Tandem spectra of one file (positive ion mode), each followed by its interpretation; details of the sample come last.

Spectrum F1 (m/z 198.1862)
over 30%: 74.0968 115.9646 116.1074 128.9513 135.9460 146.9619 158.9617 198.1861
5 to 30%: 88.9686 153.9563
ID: Best ion formula, uncertain: C12H24NO+. The call may need more than this one scan. Much of the strong signal is not assigned to this ion. Retention time: 4.3 min.

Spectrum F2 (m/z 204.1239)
over 30%: 85.0287 [C4H5O2+] 113.9642 131.9749 204.1240 [C9H18NO4+ (precursor)]
5 to 30%: 72.0811 [C4H10N+] 116.0710 [C5H10NO2+ (C4H8O2 lost)] 126.0555 [C6H8NO2+ (C3H10O2 lost)] 130.0506 [C5H8NO3+ (C4H10O lost)] 145.0500 [C6H9O4+ (C3H9N lost)] 154.9907
ID: Best ion formula, uncertain: C9H18NO4+. Retention time: 4.4 min.

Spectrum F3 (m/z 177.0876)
over 30%: 102.0553 [C4H8NO2+ (C2H5NO2 lost)] 119.0497
5 to 30%: 56.0501 [C3H6N+] 58.0657 [C3H8N+] 88.0218 91.0545 111.9687 137.0466 155.9752 177.0873 [C6H13N2O4+ (precursor)]
ID: Tentatively Ethylenediaminediacetic acid, O=C(O)CNCCNCC(=O)O (C6H12N2O4, [M+H]+). Likely class: Carboxylic acids and derivatives. Retention time: 4.5 min.
Possible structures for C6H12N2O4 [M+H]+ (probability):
- Ethylenediaminediacetic acid, O=C(O)CNCCNCC(=O)O 58%
- 2-amino-3-(carboxymethylamino)butanoic acid, CC(NCC(=O)O)C(N)C(=O)O 10%
- 2-amino-4-(2-aminoacetyl)oxybutanoic acid, NCC(=O)OCCC(N)C(=O)O 6%
- something else 26%

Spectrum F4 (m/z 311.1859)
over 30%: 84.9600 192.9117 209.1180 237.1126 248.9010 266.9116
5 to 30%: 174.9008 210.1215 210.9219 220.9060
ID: Best ion formula, uncertain: C17H27O5+. The call may need more than this one scan. Much of the strong signal is not assigned to this ion. Retention time: 4.5 min.

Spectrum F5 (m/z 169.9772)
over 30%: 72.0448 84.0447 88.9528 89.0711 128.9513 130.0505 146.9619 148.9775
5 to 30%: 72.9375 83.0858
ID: Reads as inorganic or metal-containing ion. Retention time: 4.7 min.

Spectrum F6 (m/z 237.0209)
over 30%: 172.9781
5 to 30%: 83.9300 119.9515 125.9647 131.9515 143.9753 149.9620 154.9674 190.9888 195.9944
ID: Reads as inorganic or metal-containing ion. Retention time: 4.7 min.

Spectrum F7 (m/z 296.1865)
over 30%: 133.0654 [C9H9O+] 179.1437 [C12H19O+]
5 to 30%: 84.9599 180.1469 204.9343 232.9288 250.9393 255.9444 296.1865 [C16H26NO4+ (precursor)]
up to 5%: 134.0687
ID: Best ion formula, uncertain: C16H26NO4+. Retention time: 4.7 min.

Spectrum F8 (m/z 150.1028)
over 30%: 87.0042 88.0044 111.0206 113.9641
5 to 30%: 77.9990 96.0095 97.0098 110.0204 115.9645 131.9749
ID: Best ion formula, uncertain: C8H12N3+. The call may need more than this one scan. Much of the strong signal is not assigned to this ion. Retention time: 4.8 min.

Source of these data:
Organism or sample type: Mus musculus
MS platform: Q Exactive
Preparation in this study: Blood plasma untargeted LC-MS/MS on a Q Exactive.
Run details: material: blood plasma; time: 10 weeks
Data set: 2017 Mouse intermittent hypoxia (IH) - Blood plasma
Keywords: intermittent hypoxia, Blood plasma
MassIVE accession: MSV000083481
